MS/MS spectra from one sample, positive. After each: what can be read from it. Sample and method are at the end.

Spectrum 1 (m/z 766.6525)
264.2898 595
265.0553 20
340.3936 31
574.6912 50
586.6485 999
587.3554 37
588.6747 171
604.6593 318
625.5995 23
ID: Composition C46H88NO7+; not identified further. This scan alone may not settle the call. tR 3657 s.

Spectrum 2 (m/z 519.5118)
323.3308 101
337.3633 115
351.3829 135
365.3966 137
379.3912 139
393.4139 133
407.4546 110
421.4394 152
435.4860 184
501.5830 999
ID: Best ion formula, uncertain: C35H67O2+. This scan alone may not settle the call. Some main peaks are unassigned, so the spectrum may be mixed. tR 3599 s.

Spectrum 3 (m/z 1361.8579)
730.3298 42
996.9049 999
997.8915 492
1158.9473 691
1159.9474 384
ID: Tentatively CCCCCCCCCCCCCC=CC(O)C(COC1OC(CO)C(OC2OC(CO)C(OC3OC(CO)C(O)C(O)C3NC(C)=O)C(OC3OC(CO)C(O)C(O)C3O)C2O)C(O)C1O)NC(=O)CCCCCCCCCCCCCCCCCCCCCCC or a related isomer (C68H126N2O23, [M+Na]+). This scan alone may not settle the call. tR 3622 s.

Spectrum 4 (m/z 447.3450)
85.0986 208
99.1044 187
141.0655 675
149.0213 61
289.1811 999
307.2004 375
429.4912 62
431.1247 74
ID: Best ion formula, uncertain: C28H47O4+. This scan alone may not settle the call. Some main peaks are unassigned, so the spectrum may be mixed. tR 3588 s.

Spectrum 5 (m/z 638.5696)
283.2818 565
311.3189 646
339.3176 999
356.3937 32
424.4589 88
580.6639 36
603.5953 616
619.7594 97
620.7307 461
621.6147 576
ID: Best ion formula, uncertain: C39H76NO5+. Some main peaks are unassigned, so the spectrum may be mixed. tR 3670 s.

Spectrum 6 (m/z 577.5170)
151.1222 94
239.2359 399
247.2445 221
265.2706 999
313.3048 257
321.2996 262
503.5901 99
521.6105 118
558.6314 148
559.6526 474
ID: Composition C37H69O4+; not identified further. This scan alone may not settle the call. tR 3649 s.

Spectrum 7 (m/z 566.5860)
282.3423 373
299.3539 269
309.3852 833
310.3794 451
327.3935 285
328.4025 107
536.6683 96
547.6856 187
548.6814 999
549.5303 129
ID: Best ion formula, uncertain: C37H76NO2+. This scan alone may not settle the call. tR 3650 s.

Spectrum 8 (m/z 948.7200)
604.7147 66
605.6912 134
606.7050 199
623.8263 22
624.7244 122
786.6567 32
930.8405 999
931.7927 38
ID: Best ion formula, uncertain: C52H100NO13+. What was isolated is the M+2 isotope of that ion. tR 3596 s.

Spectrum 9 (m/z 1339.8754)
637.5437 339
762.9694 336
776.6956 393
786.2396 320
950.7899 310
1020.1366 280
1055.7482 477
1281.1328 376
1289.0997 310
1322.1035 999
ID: Best ion formula, uncertain: C68H127N2O23+. Another ion of the same compound would help confirm this. Some main peaks are unassigned, so the spectrum may be mixed. tR 3613 s.

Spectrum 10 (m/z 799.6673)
184.0284 999 C8H9O3P+•
184.8343 40
657.7455 23
658.6560 315
740.5907 59 C43H83NO6P+ (loss of C3H9N)
781.7268 208
ID: Probably SM 41:2;O2, C46H91N2O6P, as [M+H]+. This scan alone may not settle the call. tR 3608 s.

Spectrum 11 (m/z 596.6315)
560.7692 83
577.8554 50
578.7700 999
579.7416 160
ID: Best ion formula, uncertain: C39H82NO2+. This scan alone may not settle the call. tR 3623 s.

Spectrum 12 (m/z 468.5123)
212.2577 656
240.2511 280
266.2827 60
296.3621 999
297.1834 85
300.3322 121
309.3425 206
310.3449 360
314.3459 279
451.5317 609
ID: Best ion formula, uncertain: C31H66NO+. This scan alone may not settle the call. tR 3610 s.

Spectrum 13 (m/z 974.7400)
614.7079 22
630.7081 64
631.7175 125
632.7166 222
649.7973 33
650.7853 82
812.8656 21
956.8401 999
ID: Best ion formula, uncertain: C54H102NO13+. What was isolated is the M+2 isotope of that ion. tR 3589 s.

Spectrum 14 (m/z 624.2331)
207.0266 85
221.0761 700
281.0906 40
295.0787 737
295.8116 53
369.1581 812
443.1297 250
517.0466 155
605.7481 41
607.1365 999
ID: Reads as siloxane background ion. This scan alone may not settle the call. tR 3663 s.

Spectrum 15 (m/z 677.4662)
383.1394 33
439.2023 125 C26H32O4P+
495.2643 21
509.2801 199 C31H42O4P+
565.3425 999 C35H50O4P+
621.4050 258 C39H58O4P+ (loss of C4H8)
677.4671 22 C43H66O4P+ (precursor)
ID: Best ion formula, uncertain: C43H66O4P+. tR 3668 s.

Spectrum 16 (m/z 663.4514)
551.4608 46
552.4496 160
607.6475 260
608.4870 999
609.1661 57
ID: Composition C42H64O4P+; not identified further. This scan alone may not settle the call. Some main peaks are unassigned, so the spectrum may be mixed. tR 3613 s.

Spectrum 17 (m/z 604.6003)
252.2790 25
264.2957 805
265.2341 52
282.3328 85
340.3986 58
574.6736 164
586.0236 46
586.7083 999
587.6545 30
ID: Composition C40H78NO2+; not identified further. This scan alone may not settle the call. Some main peaks are unassigned, so the spectrum may be mixed. tR 3664 s.

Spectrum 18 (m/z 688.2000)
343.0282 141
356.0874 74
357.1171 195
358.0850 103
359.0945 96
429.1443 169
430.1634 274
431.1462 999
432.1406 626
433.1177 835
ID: Candidate ion formulas, none certain: C36H34NO13+ 0.14. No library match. tR 3631 s.

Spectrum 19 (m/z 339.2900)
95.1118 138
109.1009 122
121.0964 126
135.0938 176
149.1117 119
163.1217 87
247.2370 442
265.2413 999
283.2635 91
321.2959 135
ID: Best ion formula, uncertain: C21H39O3+. This scan alone may not settle the call. Some main peaks are unassigned, so the spectrum may be mixed. tR 3658 s.

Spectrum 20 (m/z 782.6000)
146.9815 136
184.0729 820 C5H15NO4P+
389.3046 516 C25H41O3+
390.3076 999
391.3107 639
392.2916 120
393.2949 179
394.2978 94
599.4996 141 C39H67O4+
723.4879 95
ID: Best ion formula, uncertain: C45H85NO7P+. This scan alone may not settle the call. tR 3609 s.

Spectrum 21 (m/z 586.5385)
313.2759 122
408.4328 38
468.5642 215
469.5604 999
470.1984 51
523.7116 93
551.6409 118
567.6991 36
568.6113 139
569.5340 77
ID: Best ion formula, uncertain: C35H72NO5+. tR 3632 s.

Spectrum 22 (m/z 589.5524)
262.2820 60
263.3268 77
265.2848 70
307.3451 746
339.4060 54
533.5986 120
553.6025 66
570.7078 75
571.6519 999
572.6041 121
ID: Composition C39H73O3+; not identified further. This scan alone may not settle the call. Some main peaks are unassigned, so the spectrum may be mixed. tR 3642 s.

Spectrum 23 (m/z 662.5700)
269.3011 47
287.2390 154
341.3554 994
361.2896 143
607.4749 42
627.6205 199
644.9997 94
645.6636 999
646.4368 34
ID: Composition C41H76NO5+; not identified further. This scan alone may not settle the call. Some main peaks are unassigned, so the spectrum may be mixed. tR 3676 s.

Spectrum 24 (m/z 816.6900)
184.0443 999
185.0305 380 C3H10N2O5P+
186.0591 241
187.1467 28
631.6699 36
757.6500 34
773.7528 23
798.0563 36
798.7959 360
799.8297 29
ID: Best ion formula, uncertain: C46H95N3O6P+. Another ion of the same compound would help confirm this. tR 3654 s.

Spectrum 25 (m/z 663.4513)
439.2020 127 C26H32O4P+
495.2641 999 C30H40O4P+
551.3271 794 C34H48O4P+
607.3893 314 C38H56O4P+ (loss of C4H8)
663.4518 103 C42H64O4P+ (precursor)
ID: [M+H]+ of C42H63O4P; probably Tris(2,4-di-tert-butylphenyl)phosphate, CC(C)(C)c1ccc(OP(=O)(Oc2ccc(C(C)(C)C)cc2C(C)(C)C)Oc2ccc(C(C)(C)C)cc2C(C)(C)C)c(C(C)(C)C)c1 or a near isomer. Likely class: Organic phosphoric acids and derivatives. tR 3671 s.
Possible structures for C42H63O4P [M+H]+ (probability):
- Tris(2,4-di-tert-butylphenyl)phosphate, CC(C)(C)c1ccc(OP(=O)(Oc2ccc(C(C)(C)C)cc2C(C)(C)C)Oc2ccc(C(C)(C)C)cc2C(C)(C)C)c(C(C)(C)C)c1: 40%
- tris(3,5-ditert-butylphenyl) phosphate, CC(C)(C)c1cc(OP(=O)(Oc2cc(C(C)(C)C)cc(C(C)(C)C)c2)Oc2cc(C(C)(C)C)cc(C(C)(C)C)c2)cc(C(C)(C)C)c1: 4%
- something else: 56%

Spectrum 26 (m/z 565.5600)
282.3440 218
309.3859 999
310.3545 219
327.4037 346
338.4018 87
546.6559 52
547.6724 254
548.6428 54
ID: Composition C36H73N2O2+; not identified further. This scan alone may not settle the call. Some main peaks are unassigned, so the spectrum may be mixed. tR 3589 s.

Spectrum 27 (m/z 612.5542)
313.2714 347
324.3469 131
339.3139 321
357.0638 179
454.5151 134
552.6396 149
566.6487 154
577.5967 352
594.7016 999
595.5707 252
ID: Best ion formula, uncertain: C37H74NO5+. Some main peaks are unassigned, so the spectrum may be mixed. tR 3645 s.

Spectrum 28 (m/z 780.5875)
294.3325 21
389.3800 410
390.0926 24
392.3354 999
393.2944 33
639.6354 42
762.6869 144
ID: Composition C45H83NO7P+; not identified further. This scan alone may not settle the call. tR 3617 s.

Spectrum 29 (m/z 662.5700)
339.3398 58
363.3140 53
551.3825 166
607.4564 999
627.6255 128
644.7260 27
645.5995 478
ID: Best ion formula, uncertain: C41H76NO5+. This scan alone may not settle the call. Some main peaks are unassigned, so the spectrum may be mixed. tR 3610 s.

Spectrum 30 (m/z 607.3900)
95.0853 177 C7H11+
97.1010 109 C7H13+
109.1008 152 C8H13+
111.1165 70 C8H15+
123.1164 75 C9H15+
340.3563 71
439.2019 231 C26H32O4P+
495.2641 999 C30H40O4P+
551.3268 626 C34H48O4P+ (loss of C4H8)
607.3898 180 C38H56O4P+ (precursor)
ID: Likely formula C38H55O4P ([M+H]+, ion C38H56O4P+). tR 3623 s.
Possible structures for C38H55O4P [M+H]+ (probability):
- CC(C)(C)c1ccc(OP(=O)(Oc2ccc(C(C)(C)C)cc2C(C)(C)C)Oc2ccc(C(C)(C)C)cc2C(C)(C)C)cc1 (in silico): 15%
- (2-tert-butylphenyl) bis(2,4-ditert-butylphenyl) phosphate, CC(C)(C)c1ccc(OP(=O)(Oc2ccccc2C(C)(C)C)Oc2ccc(C(C)(C)C)cc2C(C)(C)C)c(C(C)(C)C)c1: 6%
- something else: 79%

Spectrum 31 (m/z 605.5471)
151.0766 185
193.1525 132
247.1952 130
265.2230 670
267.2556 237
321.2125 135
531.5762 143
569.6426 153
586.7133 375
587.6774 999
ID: Composition C39H73O4+; not identified further. This scan alone may not settle the call. tR 3646 s.

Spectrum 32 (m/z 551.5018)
95.0854 389 C7H11+
97.1010 129 C7H13+
109.1010 282 C8H13+
111.1167 57 C8H15+
123.1165 173 C9H15+
137.1321 88 C10H17+
239.2364 262 C16H31O+
439.2024 109
495.2646 243
551.5027 999 C35H67O4+ (precursor)
ID: Composition C35H67O4+; not identified further. Likely class: Glycerolipids. tR 3634 s.

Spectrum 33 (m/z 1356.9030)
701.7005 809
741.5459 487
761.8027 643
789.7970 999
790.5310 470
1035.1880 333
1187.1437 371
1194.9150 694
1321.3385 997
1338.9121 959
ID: Best ion formula, uncertain: C68H130N3O23+. Another ion of the same compound would help confirm this. Some main peaks are unassigned, so the spectrum may be mixed. tR 3621 s.

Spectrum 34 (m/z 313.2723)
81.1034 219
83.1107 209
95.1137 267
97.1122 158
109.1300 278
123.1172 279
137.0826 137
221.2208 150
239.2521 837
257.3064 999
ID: Best ion formula, uncertain: C19H37O3+. Some main peaks are unassigned, so the spectrum may be mixed. tR 3636 s.

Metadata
Organism: Homo sapiens
MS platform: LTQ Orbitrap Velos
Study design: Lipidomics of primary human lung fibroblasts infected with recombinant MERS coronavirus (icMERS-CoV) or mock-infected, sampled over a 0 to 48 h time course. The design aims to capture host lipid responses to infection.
Time: 36 h
Method: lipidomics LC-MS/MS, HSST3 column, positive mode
Treatment: mock infection (control)
Material: primary lung fibroblasts
Title: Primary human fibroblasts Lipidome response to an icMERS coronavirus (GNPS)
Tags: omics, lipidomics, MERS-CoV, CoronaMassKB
